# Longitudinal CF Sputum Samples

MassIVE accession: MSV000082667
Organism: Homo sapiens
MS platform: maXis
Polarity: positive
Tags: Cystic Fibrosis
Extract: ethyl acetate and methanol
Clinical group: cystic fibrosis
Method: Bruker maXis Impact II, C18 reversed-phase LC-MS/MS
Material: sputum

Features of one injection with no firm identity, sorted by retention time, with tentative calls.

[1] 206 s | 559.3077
above 50% of base peak:
201.1216	229.1164 [C8H15N5O3+•]
20-50%:
86.0959 [C5H12N+]	120.0799 [C8H10N+]	129.1010 [C6H13N2O+]	136.0746 [C8H10NO+]	185.0938 [C11H11N3+•]	199.0899	215.1371	227.1042 [C11H11N6+]	297.1566 [C15H23NO5+•]	356.1250	427.1693 [C19H27N2O9+ loss of C5H16N4]
5-20%:
102.0551 [C4H8NO2+]	171.0756 [C7H11N2O3+]	173.1268	197.1247 [C5H17N4O4+]	200.1398 [C9H18N3O2+]	211.1417 [C9H17N5O+•]	243.1330 [C11H19N2O4+]	298.1399 [C13H20N3O5+]	300.1169 [C10H16N6O5+•]
ID: Best ion formula, uncertain: C24H43N6O9+. This scan alone may not settle the call.

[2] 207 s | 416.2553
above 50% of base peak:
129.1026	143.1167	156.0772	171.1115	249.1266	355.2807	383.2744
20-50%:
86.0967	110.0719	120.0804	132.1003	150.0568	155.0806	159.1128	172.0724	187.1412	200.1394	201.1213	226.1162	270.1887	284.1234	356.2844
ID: By mass alone: 159.1128 C7H15N2O2+, 120.0804 C8H10N+. Possible markers: 120.0804 (phenylalanine immonium).

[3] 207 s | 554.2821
above 50% of base peak:
173.1277 [C8H17N2O2+]	201.1218
20-50%:
110.0707 [C5H8N3+]	120.0808 [C8H10N+]	129.1031	161.0921 [C6H13N2O3+]	166.0877	189.0872 [C7H13N2O4+]	227.1013 [C10H15N2O4+]	267.1313	270.1432	318.1430
5-20%:
116.0697 [C5H10NO2+]	143.0791	155.0813 [C7H11N2O2+]	171.0770 [C7H11N2O3+]	183.1485 [C10H19N2O+]	199.1034 [C4H15N4O5+]	201.0850 [C6H11N5O3+•]	231.1089 [C8H15N4O4+]	284.1586	288.1534
ID: Likely formula C25H39N5O9 ([M+H]+, ion C25H40N5O9+).
Ranked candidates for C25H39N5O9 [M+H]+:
- CC(C)CC(NC(=O)C(N)CO)C(=O)NC(CO)C(=O)NC(C(=O)NC(Cc1ccccc1)C(=O)O)C(C)O (in silico), p=0.07
- CCC(C)C(NC(=O)C(N)CO)C(=O)NC(CO)C(=O)NC(C(=O)NC(Cc1ccccc1)C(=O)O)C(C)O (in silico), p=0.04
- something else, p=0.89

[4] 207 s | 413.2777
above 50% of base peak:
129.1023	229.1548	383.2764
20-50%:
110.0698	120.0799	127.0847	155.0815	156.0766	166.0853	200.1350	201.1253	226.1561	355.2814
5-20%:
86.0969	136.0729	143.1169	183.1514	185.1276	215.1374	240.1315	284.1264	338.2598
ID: By mass alone: 156.0766 C6H10N3O2+, 155.0815 C7H11N2O2+, 129.1023 C6H13N2O+.

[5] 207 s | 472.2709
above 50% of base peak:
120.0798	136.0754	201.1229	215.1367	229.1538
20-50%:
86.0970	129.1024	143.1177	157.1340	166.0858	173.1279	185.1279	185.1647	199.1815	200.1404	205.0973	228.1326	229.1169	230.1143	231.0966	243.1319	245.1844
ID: By mass alone: 173.1279 C8H17N2O2+, 166.0858 C9H12NO2+, 143.1177 C7H15N2O+, 136.0754 C8H10NO+, 129.1024 C6H13N2O+. Possible markers: 136.0754 (tyrosine immonium).

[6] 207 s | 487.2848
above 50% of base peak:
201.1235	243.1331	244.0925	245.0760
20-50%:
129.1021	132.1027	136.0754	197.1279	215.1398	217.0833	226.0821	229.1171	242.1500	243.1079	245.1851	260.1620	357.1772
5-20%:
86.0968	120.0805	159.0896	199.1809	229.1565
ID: By mass alone: 136.0754 C8H10NO+, 129.1021 C6H13N2O+, 120.0805 C8H10N+. Possible markers: 136.0754 (tyrosine immonium), 120.0805 (phenylalanine immonium).

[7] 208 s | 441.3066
above 50% of base peak:
215.1384 [C10H19N2O3+]
20-50%:
86.0972 [C5H12N+]	120.0799 [C8H10N+]	229.1561 [C14H19N3+•]
5-20%:
110.0705 [C5H8N3+]	129.0668	129.1043	130.0645 [C9H8N+]	132.0755 [C4H10N3O2+]	136.0741 [C6H8N4+•]	156.0743	173.0942 [C10H11N3+•]	183.0753 [C8H11N2O3+]	193.0965 [C10H13N2O2+]	195.1475	199.1819	201.1252 [C12H15N3+•]	208.1039	231.1287	246.0846	272.1682	283.1398 [C12H19N4O4+ loss of C10H22O]
ID: Best ion formula, uncertain: C22H41N4O5+. This scan alone may not settle the call.

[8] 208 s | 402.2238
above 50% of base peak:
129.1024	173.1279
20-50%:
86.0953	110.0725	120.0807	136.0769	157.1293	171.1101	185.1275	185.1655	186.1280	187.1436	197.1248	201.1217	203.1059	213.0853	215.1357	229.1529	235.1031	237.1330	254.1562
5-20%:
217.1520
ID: Best ion formula, uncertain: C18H32N3O7+. This scan alone may not settle the call.

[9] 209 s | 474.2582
above 50% of base peak:
120.0809 [C8H10N+]	136.0760 [C8H10NO+]	201.1246 [C12H15N3+•]	215.1389 [C10H19N2O3+]	229.1186 [C10H17N2O4+]	229.1537 [C11H21N2O3+]	231.0970 [C9H15N2O5+]	245.1862 [C12H25N2O3+]
20-50%:
84.0799 [C5H10N+]	86.0961 [C5H12N+]	129.1038	132.1026 [C6H14NO2+]	166.0871	185.1280 [C9H17N2O2+]	199.1802 [C11H23N2O+]	203.1052	228.1331 [C10H18N3O3+]	230.0760 [C8H12N3O5+]	230.1233	231.0601 [C8H11N2O6+]	243.1345
5-20%:
344.1433
ID: Best ion formula, uncertain: C25H36N3O6+. This spectrum alone may not be enough to confirm it.

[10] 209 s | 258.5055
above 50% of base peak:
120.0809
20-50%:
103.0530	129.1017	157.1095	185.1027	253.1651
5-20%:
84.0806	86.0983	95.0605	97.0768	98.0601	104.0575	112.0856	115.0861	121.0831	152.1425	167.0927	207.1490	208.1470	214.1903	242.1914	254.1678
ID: Not annotated.

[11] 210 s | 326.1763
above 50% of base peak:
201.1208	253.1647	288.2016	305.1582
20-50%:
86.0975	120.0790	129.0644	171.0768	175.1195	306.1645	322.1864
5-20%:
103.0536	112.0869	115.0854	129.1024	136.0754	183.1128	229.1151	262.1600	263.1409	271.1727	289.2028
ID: Losses from the precursor: CH2O2 + H2O to 262.1600. By mass alone: 136.0754 C8H10NO+, 129.1024 C6H13N2O+, 112.0869 C5H10N3+, 103.0536 C8H7+. Possible markers: 136.0754 (tyrosine immonium).

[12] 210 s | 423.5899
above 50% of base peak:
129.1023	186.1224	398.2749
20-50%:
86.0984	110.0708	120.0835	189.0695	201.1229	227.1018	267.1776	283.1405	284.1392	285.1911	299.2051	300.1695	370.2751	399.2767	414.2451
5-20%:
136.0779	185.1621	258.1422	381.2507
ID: By mass alone: 129.1023 C6H13N2O+, 110.0708 C5H8N3+. Possible markers: 110.0708 (histidine immonium).

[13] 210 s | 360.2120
above 50% of base peak:
86.0962 [C5H12N+]	156.1005	201.1237 [C9H17N2O3+ loss of C7H13NO3]
20-50%:
98.0224 [C4H4NO2+]	110.0698	112.0851	120.0800 [C8H10N+]	129.1025 [C6H13N2O+]	138.0898	141.1017 [C7H13N2O+]	143.1194	159.0886	184.0968 [C9H14NO3+ loss of C7H16N2O3]
5-20%:
87.0972	100.0395 [C4H6NO2+]	113.1086	130.0653 [C9H8N+]	132.1009 [C6H14NO2+]	155.1183 [C8H15N2O+]	183.1138	185.0979	215.1401
ID: Likely formula C16H29N3O6 ([M+H]+, ion C16H30N3O6+). This scan alone may not settle the call.
Ranked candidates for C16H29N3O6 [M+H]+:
- Asp-Ile-Ile, CCC(C)C(NC(=O)C(NC(=O)C(N)CC(=O)O)C(C)CC)C(=O)O, p=0.07
- Asp-Leu-Leu, CC(C)CC(NC(=O)C(CC(C)C)NC(=O)C(N)CC(=O)O)C(=O)O, p=0.07
- Asp-Ile-Leu, CCC(C)C(NC(=O)C(N)CC(=O)O)C(=O)NC(CC(C)C)C(=O)O, p=0.07
- Leu-Asp-Leu, CC(C)CC(N)C(=O)NC(CC(=O)O)C(=O)NC(CC(C)C)C(=O)O, p=0.05
- Asp-Leu-Ile, CCC(C)C(NC(=O)C(CC(C)C)NC(=O)C(N)CC(=O)O)C(=O)O, p=0.04
- something else, p=0.70

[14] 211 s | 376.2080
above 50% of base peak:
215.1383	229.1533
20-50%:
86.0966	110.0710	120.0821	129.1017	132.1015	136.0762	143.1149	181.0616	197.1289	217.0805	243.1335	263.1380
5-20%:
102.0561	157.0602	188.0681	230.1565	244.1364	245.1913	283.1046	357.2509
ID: By mass alone: 157.0602 C6H9N2O3+, 132.1015 C6H14NO2+, 129.1017 C6H13N2O+, 110.0710 C5H8N3+, 86.0966 C5H12N+. Possible markers: 110.0710 (histidine immonium), 86.0966 (leucine or isoleucine immonium).

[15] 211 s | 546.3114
above 50% of base peak:
145.0968 [C6H13N2O2+]	173.0918 [C7H13N2O3+]	302.1335 [C12H20N3O6+]
20-50%:
215.1384 [C10H19N2O3+]
5-20%:
86.0960 [C5H12N+]	102.0546 [C4H8NO2+]	120.0813 [C8H10N+]	132.1011 [C6H14NO2+]	136.0753 [C8H10NO+]	173.1297	174.0928	197.1274 [C10H17N2O2+]	201.0863 [C8H13N2O4+]	201.1225 [C9H17N2O3+]	243.1362	245.1855 [C12H25N2O3+]	274.1384 [C11H20N3O5+]	284.1216	303.1357	415.2183 [C18H31N4O7+ loss of C6H13NO2]
below 5%:
101.0715 [C4H9N2O+]	216.1408
ID: Best ion formula, uncertain: C24H44N5O9+.

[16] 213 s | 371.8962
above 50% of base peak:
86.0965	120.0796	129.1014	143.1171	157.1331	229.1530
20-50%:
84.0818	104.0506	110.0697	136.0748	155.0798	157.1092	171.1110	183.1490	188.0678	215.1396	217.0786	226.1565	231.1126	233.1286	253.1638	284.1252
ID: By mass alone: 157.1331 C8H17N2O+, 143.1171 C7H15N2O+, 86.0965 C5H12N+. Possible markers: 86.0965 (leucine or isoleucine immonium).

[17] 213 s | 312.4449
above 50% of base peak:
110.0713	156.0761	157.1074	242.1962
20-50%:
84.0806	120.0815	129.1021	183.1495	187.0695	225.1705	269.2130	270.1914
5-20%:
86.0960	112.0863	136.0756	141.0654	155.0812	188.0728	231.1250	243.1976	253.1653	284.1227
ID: By mass alone: 112.0863 C5H10N3+, 110.0713 C5H8N3+, 86.0960 C5H12N+, 84.0806 C5H10N+. Possible markers: 110.0713 (histidine immonium), 86.0960 (leucine or isoleucine immonium), 84.0806 (lysine or pipecolate immonium).

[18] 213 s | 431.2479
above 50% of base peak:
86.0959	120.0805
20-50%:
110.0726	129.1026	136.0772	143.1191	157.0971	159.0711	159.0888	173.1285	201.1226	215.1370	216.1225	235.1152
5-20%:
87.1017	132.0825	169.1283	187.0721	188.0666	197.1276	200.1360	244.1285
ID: By mass alone: 173.1285 C8H17N2O2+, 157.0971 C7H13N2O2+, 120.0805 C8H10N+, 86.0959 C5H12N+. Possible markers: 120.0805 (phenylalanine immonium), 86.0959 (leucine or isoleucine immonium).

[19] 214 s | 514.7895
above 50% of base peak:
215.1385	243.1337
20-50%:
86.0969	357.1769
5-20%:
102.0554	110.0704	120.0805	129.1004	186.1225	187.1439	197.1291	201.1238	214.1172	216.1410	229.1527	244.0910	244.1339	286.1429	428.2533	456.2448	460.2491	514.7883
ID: By mass alone: 120.0805 C8H10N+.

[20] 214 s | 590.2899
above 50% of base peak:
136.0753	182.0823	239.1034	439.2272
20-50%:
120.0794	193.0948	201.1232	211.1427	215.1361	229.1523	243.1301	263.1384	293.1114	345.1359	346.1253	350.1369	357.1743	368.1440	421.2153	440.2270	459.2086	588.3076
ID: By mass alone: 136.0753 C8H10NO+. Possible markers: 136.0753 (tyrosine immonium).

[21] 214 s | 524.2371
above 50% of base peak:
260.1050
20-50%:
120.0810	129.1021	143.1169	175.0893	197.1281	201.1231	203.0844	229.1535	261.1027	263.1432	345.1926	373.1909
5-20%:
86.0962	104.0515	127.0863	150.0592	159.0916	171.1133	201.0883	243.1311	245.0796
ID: By mass alone: 159.0916 C10H11N2+, 129.1021 C6H13N2O+, 127.0863 C6H11N2O+, 86.0962 C5H12N+.

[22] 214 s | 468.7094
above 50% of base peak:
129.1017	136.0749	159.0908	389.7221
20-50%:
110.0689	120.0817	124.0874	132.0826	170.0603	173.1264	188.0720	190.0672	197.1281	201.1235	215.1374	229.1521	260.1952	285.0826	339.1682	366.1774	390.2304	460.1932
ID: By mass alone: 159.0908 C10H11N2+, 136.0749 C8H10NO+, 129.1017 C6H13N2O+. Possible markers: 159.0908 (tryptophan immonium), 136.0749 (tyrosine immonium).
